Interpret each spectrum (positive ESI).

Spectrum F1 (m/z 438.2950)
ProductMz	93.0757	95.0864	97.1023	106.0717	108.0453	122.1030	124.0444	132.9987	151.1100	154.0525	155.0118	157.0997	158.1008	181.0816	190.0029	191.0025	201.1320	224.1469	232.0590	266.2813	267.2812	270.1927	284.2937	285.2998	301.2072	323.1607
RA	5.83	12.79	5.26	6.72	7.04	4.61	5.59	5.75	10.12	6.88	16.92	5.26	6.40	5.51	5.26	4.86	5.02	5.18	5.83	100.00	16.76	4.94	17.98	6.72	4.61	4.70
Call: Ion formula C21H45NO6P+; adduct and structure open. A better scan would help confirm this. Elutes at 6.7 min.

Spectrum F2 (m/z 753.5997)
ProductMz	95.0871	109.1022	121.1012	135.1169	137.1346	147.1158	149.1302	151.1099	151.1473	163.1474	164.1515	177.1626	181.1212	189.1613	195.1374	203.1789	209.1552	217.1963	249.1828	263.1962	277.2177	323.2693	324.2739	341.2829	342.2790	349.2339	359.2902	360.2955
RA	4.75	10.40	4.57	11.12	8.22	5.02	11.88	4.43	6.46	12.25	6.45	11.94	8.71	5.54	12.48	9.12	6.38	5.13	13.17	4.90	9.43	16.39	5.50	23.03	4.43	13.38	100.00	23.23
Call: Ion formula C48H81O6+; adduct and structure open. Much of the strong signal is not assigned to this ion. Elutes at 7.2 min.

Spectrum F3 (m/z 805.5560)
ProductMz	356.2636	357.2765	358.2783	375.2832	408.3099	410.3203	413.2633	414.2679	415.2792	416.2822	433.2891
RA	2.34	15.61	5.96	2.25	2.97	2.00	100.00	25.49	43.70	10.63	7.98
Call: [M+Na]+ of C48H78O8; a weak lead is CC(CCC(=O)O)C1CCC2C3C(O)CC4CC(OC(=O)CCC(C)C5CCC6C7C(O)CC8CC(O)CCC8(C)C7CC(O)C56C)CCC4(C)C3CCC12C or something close to it. This ion alone may not settle the call. (p = 0.50). Elutes at 6.3 min.
Peak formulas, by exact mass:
  m/z 413.2633 C24H38NaO4+
  m/z 415.2792 C24H40NaO4+

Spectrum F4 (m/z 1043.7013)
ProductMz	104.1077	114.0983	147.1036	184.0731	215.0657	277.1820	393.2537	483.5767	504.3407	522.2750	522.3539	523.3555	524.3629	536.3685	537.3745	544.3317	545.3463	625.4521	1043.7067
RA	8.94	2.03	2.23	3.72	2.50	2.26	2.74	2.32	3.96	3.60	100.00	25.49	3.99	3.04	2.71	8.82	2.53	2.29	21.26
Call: Ion formula C52H105N2O14P2+; adduct and structure open. Much of the strong signal is not assigned to this ion. Elutes at 6.8 min.

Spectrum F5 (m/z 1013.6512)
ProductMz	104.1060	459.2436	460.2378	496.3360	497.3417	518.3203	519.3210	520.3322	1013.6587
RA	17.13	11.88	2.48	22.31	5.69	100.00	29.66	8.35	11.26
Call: Best ion formula, uncertain: C48H100N2NaO14P2+. (p = 0.74). Elutes at 6.6 min.
Peak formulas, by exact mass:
  m/z 104.1060 C5H14NO+
  m/z 1013.6587 C48H100N2NaO14P2+ precursor

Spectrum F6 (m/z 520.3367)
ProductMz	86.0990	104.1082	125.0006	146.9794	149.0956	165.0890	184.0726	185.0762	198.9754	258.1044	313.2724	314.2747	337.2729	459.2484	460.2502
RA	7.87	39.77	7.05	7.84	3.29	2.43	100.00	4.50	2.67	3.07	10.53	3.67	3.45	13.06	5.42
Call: Tentatively the lipid LPC 18:2 (C26H50NO7P, [M+H]+). (p = 0.53). Elutes at 6.6 min.
Peak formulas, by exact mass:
  m/z 125.0006 C2H6O4P+
  m/z 184.0726 C5H15NO4P+
  m/z 313.2724 C19H37O3+

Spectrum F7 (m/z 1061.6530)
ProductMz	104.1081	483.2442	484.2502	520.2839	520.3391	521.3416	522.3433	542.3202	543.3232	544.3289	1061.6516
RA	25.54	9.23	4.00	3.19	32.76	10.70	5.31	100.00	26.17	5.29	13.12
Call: Best ion formula, uncertain: C52H100N2NaO14P2+. Much of the strong signal is not assigned to this ion. Elutes at 6.4 min.

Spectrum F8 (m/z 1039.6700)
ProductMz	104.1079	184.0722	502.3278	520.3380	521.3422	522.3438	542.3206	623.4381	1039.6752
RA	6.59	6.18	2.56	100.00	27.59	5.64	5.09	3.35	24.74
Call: Best ion formula, uncertain: C52H101N2O14P2+. Much of the strong signal is not assigned to this ion. Elutes at 6.4 min.

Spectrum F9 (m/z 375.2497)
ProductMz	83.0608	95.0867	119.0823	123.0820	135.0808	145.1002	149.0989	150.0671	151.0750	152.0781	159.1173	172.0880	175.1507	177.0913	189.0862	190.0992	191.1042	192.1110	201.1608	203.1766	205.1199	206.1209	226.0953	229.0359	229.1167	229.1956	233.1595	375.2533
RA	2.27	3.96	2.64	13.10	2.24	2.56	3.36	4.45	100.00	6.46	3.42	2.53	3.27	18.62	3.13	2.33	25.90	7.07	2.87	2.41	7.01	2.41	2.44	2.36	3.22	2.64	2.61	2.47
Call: Best ion formula, uncertain: C23H35O4+. A better scan would help confirm this. (p = 0.70). Elutes at 7.0 min.
Peak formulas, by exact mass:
  m/z 151.0750 C9H11O2+
  m/z 177.0913 C11H13O2+
  m/z 375.2533 C23H35O4+ precursor

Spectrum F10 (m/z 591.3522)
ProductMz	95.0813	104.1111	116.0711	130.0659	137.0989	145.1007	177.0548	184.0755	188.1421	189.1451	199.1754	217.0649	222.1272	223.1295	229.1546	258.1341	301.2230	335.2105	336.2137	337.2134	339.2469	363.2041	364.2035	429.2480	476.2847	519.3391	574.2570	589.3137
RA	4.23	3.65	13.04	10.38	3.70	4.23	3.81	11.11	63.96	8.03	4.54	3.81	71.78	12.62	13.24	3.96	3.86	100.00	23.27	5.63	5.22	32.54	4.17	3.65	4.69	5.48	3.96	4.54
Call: Best ion formula, uncertain: C34H47N4O5+. (p = 0.63). Elutes at 6.4 min.
Peak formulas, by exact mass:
  m/z 116.0711 C5H10NO2+
  m/z 130.0659 C9H8N+
  m/z 145.1007 C11H13+
  m/z 184.0755 C12H10NO+
  m/z 188.1421 C13H18N+
  m/z 222.1272 C16H16N+
  m/z 229.1546 C11H21N2O3+
  m/z 335.2105 C22H27N2O+
  m/z 364.2035 C22H26N3O2+

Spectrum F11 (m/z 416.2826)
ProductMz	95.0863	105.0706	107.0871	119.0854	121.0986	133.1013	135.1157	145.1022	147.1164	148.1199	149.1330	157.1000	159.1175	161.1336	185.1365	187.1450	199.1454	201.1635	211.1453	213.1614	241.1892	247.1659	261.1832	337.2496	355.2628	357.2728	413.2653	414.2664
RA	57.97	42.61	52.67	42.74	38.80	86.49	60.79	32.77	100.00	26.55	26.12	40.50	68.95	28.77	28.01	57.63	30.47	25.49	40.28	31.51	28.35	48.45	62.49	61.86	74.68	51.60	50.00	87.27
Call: Ion formula C24H40NaO4+; adduct and structure open. Class: Steroids and steroid derivatives. What was isolated is the M+1 isotope of that ion. (p = 0.93). Elutes at 6.3 min.

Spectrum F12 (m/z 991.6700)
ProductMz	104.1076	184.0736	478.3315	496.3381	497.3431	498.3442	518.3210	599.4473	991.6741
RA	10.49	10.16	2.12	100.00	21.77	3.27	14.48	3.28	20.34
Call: Best ion formula, uncertain: C48H101N2O14P2+. Class: Glycerophospholipids. (p = 0.82). Elutes at 6.6 min.
Peak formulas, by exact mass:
  m/z 104.1076 C5H14NO+
  m/z 184.0736 C5H15NO4P+
  m/z 991.6741 C48H101N2O14P2+ precursor

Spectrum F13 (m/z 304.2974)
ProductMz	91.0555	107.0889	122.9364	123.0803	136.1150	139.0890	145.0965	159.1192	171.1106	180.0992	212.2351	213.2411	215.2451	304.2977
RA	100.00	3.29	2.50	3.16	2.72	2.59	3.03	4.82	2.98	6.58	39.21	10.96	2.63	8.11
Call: Best ion formula, uncertain: C21H38N+. A better scan would help confirm this. Elutes at 6.7 min.

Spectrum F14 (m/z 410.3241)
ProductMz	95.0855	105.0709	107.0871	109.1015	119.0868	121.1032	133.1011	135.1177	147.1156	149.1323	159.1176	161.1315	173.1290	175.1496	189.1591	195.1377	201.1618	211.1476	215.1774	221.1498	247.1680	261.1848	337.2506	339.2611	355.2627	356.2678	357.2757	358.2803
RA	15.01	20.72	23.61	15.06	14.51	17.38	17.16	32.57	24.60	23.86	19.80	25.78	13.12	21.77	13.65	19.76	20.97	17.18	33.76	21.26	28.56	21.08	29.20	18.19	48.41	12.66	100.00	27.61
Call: [M+NH4]+ of C24H40O4; probably Deoxycholic acid, CC(CCC(=O)O)C1CCC2C3CCC4CC(O)CCC4(C)C3CC(O)C12C or a near isomer. Class: Steroids and steroid derivatives. A better scan would help confirm this. (p = 0.84). Elutes at 6.3 min.
Peak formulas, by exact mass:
  m/z 95.0855 C7H11+
  m/z 105.0709 C8H9+
  m/z 109.1015 C8H13+
  m/z 133.1011 C10H13+
  m/z 135.1177 C10H15+
  m/z 147.1156 C11H15+
  m/z 149.1323 C11H17+
  m/z 159.1176 C12H15+
  m/z 161.1315 C12H17+
  m/z 195.1377 C12H19O2+
  m/z 211.1476 C16H19+
  m/z 215.1774 C16H23+
  m/z 357.2757 C24H37O2+
Structure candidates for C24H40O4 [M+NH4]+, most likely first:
  Deoxycholic acid, CC(CCC(=O)O)C1CCC2C3CCC4CC(O)CCC4(C)C3CC(O)C12C (13%)
  Hyodeoxycholic acid, CC(CCC(=O)O)C1CCC2C3CC(O)C4CC(O)CCC4(C)C3CCC12C (10%)
  ChenoDeoxyCholic acid, CC(CCC(=O)O)C1CCC2C3C(O)CC4CC(O)CCC4(C)C3CCC12C (7%)
  CC1CCC2(C)C(C1)CC(O)C1C3CCC(C(C)CCC(=O)O)C3C(O)CC12 (6%)
  CC(CCC(=O)O)C1CCC2C3CCC4CC(O)CCC4(C)C3C(O)CC12C (4%)
  other (60%)

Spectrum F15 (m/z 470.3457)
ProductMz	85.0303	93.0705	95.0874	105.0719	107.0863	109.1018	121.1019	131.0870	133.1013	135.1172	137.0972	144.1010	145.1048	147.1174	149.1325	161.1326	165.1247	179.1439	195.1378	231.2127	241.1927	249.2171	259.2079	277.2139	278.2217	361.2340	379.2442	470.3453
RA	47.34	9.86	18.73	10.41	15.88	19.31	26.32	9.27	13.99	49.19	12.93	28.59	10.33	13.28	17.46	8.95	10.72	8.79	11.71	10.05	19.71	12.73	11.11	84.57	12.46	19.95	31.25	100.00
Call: Best ion formula, uncertain: C26H48NO6+. (p = 0.69). Elutes at 6.3 min.
Peak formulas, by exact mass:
  m/z 93.0705 C7H9+
  m/z 107.0863 C8H11+
  m/z 109.1018 C8H13+
  m/z 121.1019 C9H13+
  m/z 133.1013 C10H13+
  m/z 135.1172 C10H15+
  m/z 144.1010 C7H14NO2+
  m/z 147.1174 C11H15+
  m/z 149.1325 C11H17+
  m/z 161.1326 C12H17+
  m/z 179.1439 C12H19O+
  m/z 195.1378 C12H19O2+
  m/z 241.1927 C18H25+
  m/z 277.2139 C18H29O2+
  m/z 470.3453 C26H48NO6+ precursor

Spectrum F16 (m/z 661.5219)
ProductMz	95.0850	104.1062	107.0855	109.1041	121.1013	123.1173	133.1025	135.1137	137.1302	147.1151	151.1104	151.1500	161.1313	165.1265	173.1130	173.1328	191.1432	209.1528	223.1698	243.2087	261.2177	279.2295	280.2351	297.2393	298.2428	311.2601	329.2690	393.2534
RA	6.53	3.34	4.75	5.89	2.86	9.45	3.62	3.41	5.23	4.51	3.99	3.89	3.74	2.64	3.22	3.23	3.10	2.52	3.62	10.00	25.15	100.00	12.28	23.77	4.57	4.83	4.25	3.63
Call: By mass alone: 123.1173 C9H15+, 95.0850 C7H11+. No confident formula. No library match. Elutes at 6.8 min.

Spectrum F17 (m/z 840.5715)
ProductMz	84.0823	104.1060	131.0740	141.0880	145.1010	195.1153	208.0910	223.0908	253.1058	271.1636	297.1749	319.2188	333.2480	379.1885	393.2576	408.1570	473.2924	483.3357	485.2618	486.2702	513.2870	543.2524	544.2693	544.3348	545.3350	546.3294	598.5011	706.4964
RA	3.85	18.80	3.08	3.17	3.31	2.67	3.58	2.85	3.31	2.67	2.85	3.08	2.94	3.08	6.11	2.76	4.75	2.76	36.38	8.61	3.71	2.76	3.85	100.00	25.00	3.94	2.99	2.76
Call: Best ion formula, uncertain: C44H84NNaO10P+. This ion alone may not settle the call. (p = 0.51). Elutes at 6.8 min.
Peak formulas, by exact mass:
  m/z 104.1060 C5H14NO+

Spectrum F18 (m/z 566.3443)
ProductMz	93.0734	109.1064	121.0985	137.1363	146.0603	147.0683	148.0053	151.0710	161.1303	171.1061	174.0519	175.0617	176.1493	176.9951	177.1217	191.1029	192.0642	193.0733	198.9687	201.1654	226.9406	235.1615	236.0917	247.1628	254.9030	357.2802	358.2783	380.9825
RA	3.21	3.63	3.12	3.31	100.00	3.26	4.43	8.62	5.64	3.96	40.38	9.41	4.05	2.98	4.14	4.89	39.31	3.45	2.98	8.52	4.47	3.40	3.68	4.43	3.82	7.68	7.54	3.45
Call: Ion C34H48NO6+, likely [M+H]+ of C34H47NO6; structure open. (p = 0.87). Elutes at 7.1 min.
Peak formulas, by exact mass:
  m/z 146.0603 C9H8NO+
  m/z 192.0642 C10H10NO3+
  m/z 357.2802 C24H37O2+
Structure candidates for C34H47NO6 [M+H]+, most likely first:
  CC(CCC(=O)O)C1CCC2C3C(O)CC4CC(OC(=O)CC5C(=O)Nc6ccccc65)CCC4(C)C3CCC12C (in silico) (17%)
  CC(CCC(=O)O)C1CCC2C3CC(O)C4CC(OC(=O)CC5C(=O)Nc6ccccc65)CCC4(C)C3CCC12C (in silico) (5%)
  other (78%)

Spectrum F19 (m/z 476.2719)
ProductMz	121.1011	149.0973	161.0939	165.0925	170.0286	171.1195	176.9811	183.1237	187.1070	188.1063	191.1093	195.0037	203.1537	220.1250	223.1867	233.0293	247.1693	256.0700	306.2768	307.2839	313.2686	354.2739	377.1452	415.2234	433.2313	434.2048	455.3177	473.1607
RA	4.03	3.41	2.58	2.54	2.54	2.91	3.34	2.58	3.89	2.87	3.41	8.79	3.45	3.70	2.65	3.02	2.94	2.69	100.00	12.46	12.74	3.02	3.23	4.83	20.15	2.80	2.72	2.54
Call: Tentatively the lipid LPE 16:0 (C21H44NO7P, [M+Na]+). (p = 0.59). Elutes at 6.6 min.
Peak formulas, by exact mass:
  m/z 121.1011 C9H13+
  m/z 415.2234 C19H37NaO6P+
  m/z 433.2313 C19H39NaO7P+

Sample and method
Species: Mus musculus
MS platform: maXis 4G
Study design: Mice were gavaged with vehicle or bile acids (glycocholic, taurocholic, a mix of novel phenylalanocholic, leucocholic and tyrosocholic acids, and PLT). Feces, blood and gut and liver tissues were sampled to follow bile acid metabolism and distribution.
Sample metadata: material: feces; extract: methanol-water (7:3); treatment: vehicle
Data set: Bile acids gavage experiment
Tags: bile acids, mice
Accession: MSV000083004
